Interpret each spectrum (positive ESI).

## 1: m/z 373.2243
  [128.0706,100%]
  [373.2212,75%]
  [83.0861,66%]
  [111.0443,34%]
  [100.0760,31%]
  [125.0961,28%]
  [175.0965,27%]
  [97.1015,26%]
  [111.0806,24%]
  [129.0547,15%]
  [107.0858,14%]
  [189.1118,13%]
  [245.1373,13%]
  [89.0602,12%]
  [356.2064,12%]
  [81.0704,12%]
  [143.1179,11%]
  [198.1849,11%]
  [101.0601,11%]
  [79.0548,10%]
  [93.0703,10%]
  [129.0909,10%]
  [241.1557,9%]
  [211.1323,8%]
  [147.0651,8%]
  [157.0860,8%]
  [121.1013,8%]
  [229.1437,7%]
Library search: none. No confident formula. Small ions: 157.0860 C8H13O3+, 143.1179 C7H15N2O+, 129.0547 C6H9O3+, 128.0706 C6H10NO2+, 125.0961 C8H13O+, 121.1013 C9H13+, 111.0806 C7H11O+, 111.0443 C6H7O2+, 107.0858 C8H11+, 101.0601 C5H9O2+, 100.0760 C5H10NO+, 97.1015 C7H13+, 93.0703 C7H9+, 89.0602 C4H9O2+, 83.0861 C6H11+, 81.0704 C6H9+, 79.0548 C6H7+. tR 3.6 min.

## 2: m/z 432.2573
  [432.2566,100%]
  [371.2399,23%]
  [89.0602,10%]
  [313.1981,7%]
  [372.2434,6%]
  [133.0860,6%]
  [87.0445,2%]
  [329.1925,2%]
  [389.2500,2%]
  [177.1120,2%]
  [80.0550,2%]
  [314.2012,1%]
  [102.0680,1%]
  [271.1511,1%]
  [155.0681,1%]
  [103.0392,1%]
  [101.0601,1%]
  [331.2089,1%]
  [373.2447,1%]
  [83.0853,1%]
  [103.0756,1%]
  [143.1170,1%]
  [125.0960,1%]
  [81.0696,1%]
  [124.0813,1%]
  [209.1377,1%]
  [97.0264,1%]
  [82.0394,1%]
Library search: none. No confident formula. Small ions: 89.0602 C4H9O2+, 87.0445 C4H7O2+. Possible markers: 89.0602 (polyethylene glycol unit). tR 3.4 min.

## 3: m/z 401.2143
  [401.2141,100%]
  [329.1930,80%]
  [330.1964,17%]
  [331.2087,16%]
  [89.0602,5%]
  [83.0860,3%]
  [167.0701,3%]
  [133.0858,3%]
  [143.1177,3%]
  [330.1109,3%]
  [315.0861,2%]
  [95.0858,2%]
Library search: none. Tentative formulas, best first: C24H33O3S+, score 0.33. Small ions: 89.0602 C4H9O2+. tR 3.4 min.

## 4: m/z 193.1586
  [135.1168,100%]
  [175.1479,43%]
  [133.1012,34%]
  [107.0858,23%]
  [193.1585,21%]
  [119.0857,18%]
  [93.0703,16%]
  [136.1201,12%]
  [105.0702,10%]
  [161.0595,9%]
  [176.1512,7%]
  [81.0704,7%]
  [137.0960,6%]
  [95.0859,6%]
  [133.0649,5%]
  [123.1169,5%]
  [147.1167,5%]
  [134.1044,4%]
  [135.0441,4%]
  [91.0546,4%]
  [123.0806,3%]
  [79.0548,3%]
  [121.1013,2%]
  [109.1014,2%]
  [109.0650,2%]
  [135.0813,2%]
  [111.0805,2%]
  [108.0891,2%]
Ion C13H21O+, likely [M+H]+ of C13H20O; structure open. tR 3.6 min.
Candidates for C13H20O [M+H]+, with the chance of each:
- Ionone, CC(=O)C=CC1C(C)=CCCC1(C)C: 10%
- 1-(3-methyl-6-prop-1-en-2-ylcyclohex-2-en-1-yl)propan-2-one, C=C(C)C1CCC(C)=CC1CC(C)=O: 5%
- pseudoionone, CC(=O)C=CC=C(C)CCC=C(C)C: 4%
- something else: 81%
Annotated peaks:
- 81.0704 = C6H9+
- 93.0703 = C7H9+
- 95.0859 = C7H11+ loss of C6H10O
- 105.0702 = C8H9+ loss of C5H12O
- 107.0858 = C8H11+ loss of C5H10O
- 119.0857 = C9H11+ loss of C4H10O
- 123.1169 = C9H15+ loss of C4H6O
- 135.1168 = C10H15+ loss of C3H6O
- 137.0960 = C9H13O+ loss of C4H8
- 147.1167 = C11H15+ loss of C2H6O
- 175.1479 = C13H19+ loss of H2O
- 193.1585 = precursor

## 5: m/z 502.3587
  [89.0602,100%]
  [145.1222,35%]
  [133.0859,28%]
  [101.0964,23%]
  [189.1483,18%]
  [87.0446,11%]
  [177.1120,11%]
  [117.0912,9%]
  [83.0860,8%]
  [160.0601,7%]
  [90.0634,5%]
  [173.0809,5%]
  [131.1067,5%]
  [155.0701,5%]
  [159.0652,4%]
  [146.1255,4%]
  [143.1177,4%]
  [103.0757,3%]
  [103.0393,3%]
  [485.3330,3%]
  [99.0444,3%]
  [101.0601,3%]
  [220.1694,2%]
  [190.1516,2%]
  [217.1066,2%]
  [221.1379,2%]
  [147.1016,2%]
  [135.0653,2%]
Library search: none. No confident formula. Small ions: 131.1067 C7H15O2+, 117.0912 C6H13O2+, 101.0964 C6H13O+, 89.0602 C4H9O2+, 87.0446 C4H7O2+, 83.0860 C6H11+. Possible markers: 89.0602 (polyethylene glycol unit). tR 3.6 min.

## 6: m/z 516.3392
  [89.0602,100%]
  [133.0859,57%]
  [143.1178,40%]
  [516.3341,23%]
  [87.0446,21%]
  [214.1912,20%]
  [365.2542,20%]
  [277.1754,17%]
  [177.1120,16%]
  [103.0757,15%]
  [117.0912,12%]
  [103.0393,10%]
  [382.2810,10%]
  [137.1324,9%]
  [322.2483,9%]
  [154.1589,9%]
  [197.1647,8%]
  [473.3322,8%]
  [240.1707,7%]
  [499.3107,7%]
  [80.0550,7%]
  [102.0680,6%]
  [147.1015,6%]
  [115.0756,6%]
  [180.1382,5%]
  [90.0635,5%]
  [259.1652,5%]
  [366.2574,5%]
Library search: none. Tentative formulas, best first: C24H46N5O7+, score 0.62. The first would be C24H45N5O7 as [M+H]+. Under C24H46N5O7+: fragment formulas: 259.1652 C12H23N2O4+, 240.1707 C12H22N3O2+, 214.1912 C11H24N3O+, 197.1647 C11H21N2O+, 180.1382 C11H18NO+, 154.1589 C10H20N+, 147.1015 C7H15O3+, 143.1178 C7H15N2O+, 137.1324 C10H17+, 117.0912 C6H13O2+, 115.0756 C6H11O2+, 103.0757 C5H11O2+, 103.0393 C4H7O3+, 87.0446 C4H7O2+. tR 3.4 min.

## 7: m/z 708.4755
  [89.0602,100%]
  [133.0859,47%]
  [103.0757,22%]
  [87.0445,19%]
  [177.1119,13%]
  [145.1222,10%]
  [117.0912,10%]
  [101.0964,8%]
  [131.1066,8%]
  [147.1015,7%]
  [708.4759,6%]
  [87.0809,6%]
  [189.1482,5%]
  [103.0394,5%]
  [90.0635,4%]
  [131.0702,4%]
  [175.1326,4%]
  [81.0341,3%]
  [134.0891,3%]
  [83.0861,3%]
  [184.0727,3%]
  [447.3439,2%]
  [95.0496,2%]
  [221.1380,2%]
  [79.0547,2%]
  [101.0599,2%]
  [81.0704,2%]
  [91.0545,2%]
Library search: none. No confident formula. Small ions: 147.1015 C7H15O3+, 131.1066 C7H15O2+, 117.0912 C6H13O2+, 103.0757 C5H11O2+, 101.0964 C6H13O+, 89.0602 C4H9O2+, 87.0809 C5H11O+, 87.0445 C4H7O2+. Possible markers: 89.0602 (polyethylene glycol unit). tR 3.6 min.

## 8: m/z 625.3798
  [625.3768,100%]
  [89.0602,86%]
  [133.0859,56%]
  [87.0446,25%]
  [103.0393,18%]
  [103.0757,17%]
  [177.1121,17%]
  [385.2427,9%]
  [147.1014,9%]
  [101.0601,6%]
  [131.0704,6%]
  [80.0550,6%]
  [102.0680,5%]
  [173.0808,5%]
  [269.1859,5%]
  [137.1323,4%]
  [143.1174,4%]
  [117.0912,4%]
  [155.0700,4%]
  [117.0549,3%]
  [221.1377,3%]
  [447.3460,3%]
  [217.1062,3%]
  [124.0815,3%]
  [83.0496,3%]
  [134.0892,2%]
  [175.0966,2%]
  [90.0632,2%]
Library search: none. Tentative formulas, best first: C30H57O13+, score 0.75; C31H53N4O9+, score 0.18. The first would be C30H56O13 as [M+H]+. Under C30H57O13+: fragment formulas: 385.2427 C17H37O9+, 173.0808 C8H13O4+, 155.0700 C8H11O3+, 147.1014 C7H15O3+, 137.1323 C10H17+, 131.0704 C6H11O3+, 117.0912 C6H13O2+, 103.0757 C5H11O2+, 103.0393 C4H7O3+, 101.0601 C5H9O2+, 89.0602 C4H9O2+, 87.0446 C4H7O2+. tR 3.5 min.

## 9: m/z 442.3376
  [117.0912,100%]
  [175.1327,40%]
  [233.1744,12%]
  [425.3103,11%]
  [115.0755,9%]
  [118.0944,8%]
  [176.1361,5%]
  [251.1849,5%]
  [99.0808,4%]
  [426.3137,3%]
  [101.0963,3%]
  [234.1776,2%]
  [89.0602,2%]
[M+NH4]+ of C21H44O8, probably PPG (7), CC(O)COC(C)COC(C)COC(C)COC(C)COC(C)COC(C)CO. Likely class: Organooxygen compounds. tR 3.6 min.
Candidates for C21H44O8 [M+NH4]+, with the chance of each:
- PPG (7), CC(O)COC(C)COC(C)COC(C)COC(C)COC(C)COC(C)CO: 76%
- CC(O)COCC(C)OCC(C)OCC(C)OCC(C)OCC(C)OCC(C)O: 4%
- something else: 20%
Annotated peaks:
- 99.0808 = C6H11O+
- 115.0755 = C6H11O2+
- 117.0912 = C6H13O2+
- 175.1327 = C9H19O3+
- 233.1744 = C12H25O4+
- 425.3103 = C21H45O8+ loss of NH3

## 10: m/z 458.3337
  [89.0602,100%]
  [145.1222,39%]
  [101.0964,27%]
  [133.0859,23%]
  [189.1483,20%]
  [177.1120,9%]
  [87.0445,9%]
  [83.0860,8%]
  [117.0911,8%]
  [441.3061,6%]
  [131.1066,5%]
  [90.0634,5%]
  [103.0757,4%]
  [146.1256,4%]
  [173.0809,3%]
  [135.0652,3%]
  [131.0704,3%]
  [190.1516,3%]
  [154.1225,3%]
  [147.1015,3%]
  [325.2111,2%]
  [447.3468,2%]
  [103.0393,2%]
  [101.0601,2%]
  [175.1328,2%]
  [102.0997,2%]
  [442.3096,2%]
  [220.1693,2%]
Ion formula probably C21H48NO9+. tR 3.5 min.
Annotated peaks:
- 83.0860 = C6H11+
- 87.0445 = C4H7O2+
- 89.0602 = C4H9O2+
- 101.0964 = C6H13O+
- 103.0757 = C5H11O2+
- 117.0911 = C6H13O2+
- 131.1066 = C7H15O2+
- 145.1222 = C8H17O2+
- 189.1483 = C10H21O3+
- 441.3061 = C21H45O9+ loss of NH3

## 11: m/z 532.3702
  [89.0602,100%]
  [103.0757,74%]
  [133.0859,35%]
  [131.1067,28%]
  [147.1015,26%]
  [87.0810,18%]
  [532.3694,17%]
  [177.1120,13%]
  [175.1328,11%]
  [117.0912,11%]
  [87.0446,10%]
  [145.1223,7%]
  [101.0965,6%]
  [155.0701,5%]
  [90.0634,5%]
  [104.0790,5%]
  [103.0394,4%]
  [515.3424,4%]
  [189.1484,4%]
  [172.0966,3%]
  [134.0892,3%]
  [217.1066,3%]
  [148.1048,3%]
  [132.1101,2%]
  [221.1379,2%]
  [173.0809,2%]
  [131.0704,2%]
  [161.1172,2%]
Ion C24H54NO11+, likely [M+NH4]+ of C24H50O11; structure open. This scan alone may not settle the call. tR 3.4 min.
Candidates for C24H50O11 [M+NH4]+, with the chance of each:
- CCCOCCOCCOCCOCCOCCOCCOCCOCCOCCOCCOC: 25%
- COCCOCCOCCOCCOCCOCCOCCOCCOCCOCCOC(C)C: 20%
- something else: 55%
Annotated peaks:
- 87.0446 = C4H7O2+
- 87.0810 = C5H11O+
- 89.0602 = C4H9O2+
- 101.0965 = C6H13O+
- 103.0394 = C4H7O3+
- 103.0757 = C5H11O2+
- 117.0912 = C6H13O2+
- 131.1067 = C7H15O2+
- 145.1223 = C8H17O2+
- 147.1015 = C7H15O3+
- 155.0701 = C8H11O3+
- 175.1328 = C9H19O3+
- 515.3424 = C24H51O11+ loss of NH3
- 532.3694 = precursor

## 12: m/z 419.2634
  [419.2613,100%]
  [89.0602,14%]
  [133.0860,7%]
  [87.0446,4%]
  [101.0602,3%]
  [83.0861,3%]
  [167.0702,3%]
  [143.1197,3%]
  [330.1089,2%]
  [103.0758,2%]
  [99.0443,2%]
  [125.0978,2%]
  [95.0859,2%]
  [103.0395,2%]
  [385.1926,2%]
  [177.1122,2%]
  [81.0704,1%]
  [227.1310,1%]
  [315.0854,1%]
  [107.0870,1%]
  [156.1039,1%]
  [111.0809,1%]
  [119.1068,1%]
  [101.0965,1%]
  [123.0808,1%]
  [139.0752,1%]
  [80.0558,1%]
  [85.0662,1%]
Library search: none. Tentative formulas, best first: C21H39O8+, score 0.68. The first would be C21H38O8 as [M+H]+. Under C21H39O8+: peaks explained: 167.0702 C9H11O3+, 139.0752 C8H11O2+, 123.0808 C8H11O+, 119.1068 C6H15O2+, 111.0809 C7H11O+, 103.0758 C5H11O2+, 103.0395 C4H7O3+, 101.0965 C6H13O+, 101.0602 C5H9O2+, 99.0443 C5H7O2+, 95.0859 C7H11+, 89.0602 C4H9O2+, 87.0446 C4H7O2+, 83.0861 C6H11+, 81.0704 C6H9+. tR 3.5 min.

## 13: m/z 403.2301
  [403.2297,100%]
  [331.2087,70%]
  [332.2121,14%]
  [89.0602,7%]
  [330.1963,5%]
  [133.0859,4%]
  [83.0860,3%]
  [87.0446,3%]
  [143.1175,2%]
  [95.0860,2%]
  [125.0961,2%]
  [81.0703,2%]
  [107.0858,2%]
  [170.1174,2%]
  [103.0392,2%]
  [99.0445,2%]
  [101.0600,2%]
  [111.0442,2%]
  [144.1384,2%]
Ion C18H36NaO8+, likely [M+Na]+ of C18H36O8; structure open. This scan alone may not settle the call. tR 3.4 min.
Candidates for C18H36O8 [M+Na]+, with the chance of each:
- CCC(C)COCCOCCOCCOCCOCCOCCC(=O)O: 27%
- CCCCCOCCOCCOCCOCCOCCOCCC(=O)O: 24%
- something else: 49%
Annotated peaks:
- 83.0860 = C6H11+
- 87.0446 = C4H7O2+
- 89.0602 = C4H9O2+
- 331.2087 = C15H32NaO6+ loss of C3H4O2
- 403.2297 = precursor

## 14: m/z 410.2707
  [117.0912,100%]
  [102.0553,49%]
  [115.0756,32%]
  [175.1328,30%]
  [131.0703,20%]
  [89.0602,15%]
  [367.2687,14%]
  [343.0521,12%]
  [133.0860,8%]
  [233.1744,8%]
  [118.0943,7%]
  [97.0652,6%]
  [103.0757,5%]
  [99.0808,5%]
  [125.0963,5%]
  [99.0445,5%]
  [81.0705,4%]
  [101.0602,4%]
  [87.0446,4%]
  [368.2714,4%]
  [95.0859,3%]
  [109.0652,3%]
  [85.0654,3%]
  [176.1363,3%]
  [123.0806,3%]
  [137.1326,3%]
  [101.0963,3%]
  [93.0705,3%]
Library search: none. Tentative formulas, best first: C23H40NO3S+, score 0.16. Small ions: 131.0703 C6H11O3+, 117.0912 C6H13O2+, 115.0756 C6H11O2+, 103.0757 C5H11O2+, 102.0553 C4H8NO2+, 99.0808 C6H11O+, 97.0652 C6H9O+, 89.0602 C4H9O2+. tR 3.4 min.

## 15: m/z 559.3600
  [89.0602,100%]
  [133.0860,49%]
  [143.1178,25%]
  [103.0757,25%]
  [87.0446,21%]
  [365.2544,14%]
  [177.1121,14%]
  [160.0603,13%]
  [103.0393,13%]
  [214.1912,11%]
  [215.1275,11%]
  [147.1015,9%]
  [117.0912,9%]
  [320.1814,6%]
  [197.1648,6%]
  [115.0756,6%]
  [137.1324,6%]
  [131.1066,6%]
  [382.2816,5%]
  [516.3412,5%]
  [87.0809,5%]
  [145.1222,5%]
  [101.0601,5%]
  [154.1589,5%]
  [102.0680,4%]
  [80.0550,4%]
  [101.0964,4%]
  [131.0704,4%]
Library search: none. No confident formula. Small ions: 147.1015 C7H15O3+, 137.1324 C10H17+, 131.1066 C7H15O2+, 117.0912 C6H13O2+, 115.0756 C6H11O2+, 103.0757 C5H11O2+, 103.0393 C4H7O3+, 89.0602 C4H9O2+, 87.0809 C5H11O+, 87.0446 C4H7O2+. Possible markers: 89.0602 (polyethylene glycol unit). tR 3.5 min.

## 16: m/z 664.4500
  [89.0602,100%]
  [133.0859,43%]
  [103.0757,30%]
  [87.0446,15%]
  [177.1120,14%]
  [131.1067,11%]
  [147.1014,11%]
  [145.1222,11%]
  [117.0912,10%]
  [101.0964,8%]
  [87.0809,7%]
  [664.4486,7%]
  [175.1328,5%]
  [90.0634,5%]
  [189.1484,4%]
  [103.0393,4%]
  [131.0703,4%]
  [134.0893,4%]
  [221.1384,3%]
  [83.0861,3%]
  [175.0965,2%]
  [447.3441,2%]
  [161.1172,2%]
Ion C30H66NO14+, likely [M+NH4]+ of C30H62O14; structure open. This scan alone may not settle the call. tR 3.5 min.
Annotated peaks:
- 87.0446 = C4H7O2+
- 87.0809 = C5H11O+
- 89.0602 = C4H9O2+
- 101.0964 = C6H13O+
- 103.0393 = C4H7O3+
- 103.0757 = C5H11O2+
- 117.0912 = C6H13O2+
- 131.1067 = C7H15O2+
- 145.1222 = C8H17O2+
- 147.1014 = C7H15O3+
- 175.1328 = C9H19O3+
- 189.1484 = C10H21O3+
- 664.4486 = precursor

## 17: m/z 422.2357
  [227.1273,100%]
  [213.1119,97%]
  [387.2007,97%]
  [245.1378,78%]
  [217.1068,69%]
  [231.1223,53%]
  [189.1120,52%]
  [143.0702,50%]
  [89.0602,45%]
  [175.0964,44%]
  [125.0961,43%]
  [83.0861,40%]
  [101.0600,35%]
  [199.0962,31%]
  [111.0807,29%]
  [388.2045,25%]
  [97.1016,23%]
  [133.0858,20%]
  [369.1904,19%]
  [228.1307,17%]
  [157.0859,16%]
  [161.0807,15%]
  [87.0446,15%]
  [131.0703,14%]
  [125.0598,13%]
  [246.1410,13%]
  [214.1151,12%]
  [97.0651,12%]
Ion formula probably C19H36NO9+. tR 3.6 min.
Annotated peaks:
- 83.0861 = C6H11+
- 87.0446 = C4H7O2+
- 89.0602 = C4H9O2+
- 97.0651 = C6H9O+
- 97.1016 = C7H13+
- 101.0600 = C5H9O2+
- 111.0807 = C7H11O+
- 125.0598 = C7H9O2+
- 125.0961 = C8H13O+
- 131.0703 = C6H11O3+
- 143.0702 = C7H11O3+
- 157.0859 = C8H13O3+
- 161.0807 = C7H13O4+
- 175.0964 = C8H15O4+
- 189.1120 = C9H17O4+
- 199.0962 = C10H15O4+
- 213.1119 = C11H17O4+
- 217.1068 = C10H17O5+
- 227.1273 = C12H19O4+
- 231.1223 = C11H19O5+
- 369.1904 = C19H29O7+ loss of 2 H2O + NH3

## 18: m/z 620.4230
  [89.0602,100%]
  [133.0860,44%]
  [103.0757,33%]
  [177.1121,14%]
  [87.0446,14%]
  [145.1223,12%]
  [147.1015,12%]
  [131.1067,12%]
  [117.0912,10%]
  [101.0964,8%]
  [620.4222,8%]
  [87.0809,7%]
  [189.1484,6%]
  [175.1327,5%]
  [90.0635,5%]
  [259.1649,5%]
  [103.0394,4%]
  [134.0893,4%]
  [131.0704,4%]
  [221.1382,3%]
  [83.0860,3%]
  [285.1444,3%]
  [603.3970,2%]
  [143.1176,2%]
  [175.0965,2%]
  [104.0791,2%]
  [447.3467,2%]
Ion C28H62NO13+, likely [M+NH4]+ of C28H58O13; structure open. Likely class: Organooxygen compounds. This scan alone may not settle the call. tR 3.5 min.
Annotated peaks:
- 87.0446 = C4H7O2+
- 87.0809 = C5H11O+
- 89.0602 = C4H9O2+
- 101.0964 = C6H13O+
- 103.0394 = C4H7O3+
- 103.0757 = C5H11O2+
- 117.0912 = C6H13O2+
- 131.1067 = C7H15O2+
- 145.1223 = C8H17O2+
- 147.1015 = C7H15O3+
- 175.1327 = C9H19O3+
- 189.1484 = C10H21O3+
- 620.4222 = precursor

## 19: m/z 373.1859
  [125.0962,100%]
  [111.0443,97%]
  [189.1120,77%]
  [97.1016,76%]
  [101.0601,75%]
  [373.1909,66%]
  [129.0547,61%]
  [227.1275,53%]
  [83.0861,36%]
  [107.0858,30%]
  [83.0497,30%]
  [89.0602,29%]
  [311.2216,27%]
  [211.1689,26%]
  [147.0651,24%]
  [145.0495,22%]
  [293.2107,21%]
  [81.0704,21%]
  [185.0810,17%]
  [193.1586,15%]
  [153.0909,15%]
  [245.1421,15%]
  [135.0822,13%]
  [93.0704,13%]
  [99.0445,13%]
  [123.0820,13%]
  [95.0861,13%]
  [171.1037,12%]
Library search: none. No confident formula. Small ions: 129.0547 C6H9O3+, 125.0962 C8H13O+, 111.0443 C6H7O2+, 107.0858 C8H11+, 101.0601 C5H9O2+, 99.0445 C5H7O2+, 97.1016 C7H13+, 95.0861 C7H11+, 93.0704 C7H9+, 89.0602 C4H9O2+, 83.0861 C6H11+, 83.0497 C5H7O+, 81.0704 C6H9+. Possible markers: 89.0602 (polyethylene glycol unit). tR 3.4 min.

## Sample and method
Species: Homo sapiens
Mass spectrometer: Q Exactive
Study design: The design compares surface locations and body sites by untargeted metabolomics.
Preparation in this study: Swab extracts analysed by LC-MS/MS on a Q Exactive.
Area: left
Material: skin swab
Study: MS Human habitat Group 3
